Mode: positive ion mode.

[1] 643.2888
'120.081','5' C8H10N+
'132.077','6' C4H10N3O2+
'136.076','14' C8H10NO+
'159.092','100' C10H11N2+
'160.093','6'
'187.087','17' C11H11N2O+
'230.129','6' C13H16N3O+
'252.149','7' C16H18N3+
'300.152','9' C8H22N5O7+
'315.146','15' C16H19N4O3+
'316.146','5'
'322.159','10' C24H20N+
'329.155','9'
'602.034','7'
What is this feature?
Best ion formula, uncertain: C34H39N6O7+. Eluted at 3.0 min.
Ranked candidates for C34H38N6O7 [M+H]+: Gln-Phe-Trp-Tyr, NC(=O)CCC(N)C(=O)NC(Cc1ccccc1)C(=O)NC(Cc1c[nH]c2ccccc12)C(=O)NC(Cc1ccc(O)cc1)C(=O)O 0.21; NC(=O)CCC(N)C(=O)NC(Cc1c[nH]c2ccccc12)C(=O)NC(Cc1ccc(O)cc1)C(=O)NC(Cc1ccccc1)C(=O)O (in silico) 0.04; not listed 0.75

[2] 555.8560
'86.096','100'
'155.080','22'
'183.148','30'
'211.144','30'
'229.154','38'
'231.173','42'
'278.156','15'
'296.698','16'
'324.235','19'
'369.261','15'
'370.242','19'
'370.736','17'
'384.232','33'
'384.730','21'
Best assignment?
Small ions: 86.096 C5H12N+. Eluted at 3.1 min.

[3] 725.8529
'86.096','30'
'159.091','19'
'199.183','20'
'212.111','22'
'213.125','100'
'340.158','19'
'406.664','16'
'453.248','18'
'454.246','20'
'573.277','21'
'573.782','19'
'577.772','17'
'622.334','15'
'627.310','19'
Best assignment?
Small ions: 159.091 C10H11N2+, 86.096 C5H12N+. Eluted at 3.5 min.

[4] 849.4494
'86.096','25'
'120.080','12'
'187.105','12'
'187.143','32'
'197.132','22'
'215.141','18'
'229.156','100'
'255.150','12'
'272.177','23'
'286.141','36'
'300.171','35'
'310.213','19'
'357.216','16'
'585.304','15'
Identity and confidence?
Small ions: 86.096 C5H12N+. Eluted at 3.6 min.

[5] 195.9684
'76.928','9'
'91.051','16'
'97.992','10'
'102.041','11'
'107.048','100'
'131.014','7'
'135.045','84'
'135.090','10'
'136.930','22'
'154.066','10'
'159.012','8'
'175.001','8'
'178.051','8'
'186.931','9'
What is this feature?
Losses from the precursor: H3PO4 to 97.992. Eluted at 4.1 min.

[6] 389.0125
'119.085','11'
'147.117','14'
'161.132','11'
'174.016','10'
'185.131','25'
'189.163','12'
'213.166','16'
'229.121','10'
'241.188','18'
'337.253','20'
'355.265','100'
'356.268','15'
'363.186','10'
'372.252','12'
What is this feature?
Small ions: 161.132 C12H17+, 147.117 C11H15+, 119.085 C9H11+. Eluted at 5.0 min.

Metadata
Organism or sample type: Enterococcus faecalis
Acquired on: maXis
Medium: fecal culture medium with bile salts
Method: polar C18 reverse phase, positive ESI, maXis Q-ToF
Extract: methanol
Material: bacterial culture
Strain: Enterococcus faecalis ERV103
Time: 72 h anaerobic incubation
Data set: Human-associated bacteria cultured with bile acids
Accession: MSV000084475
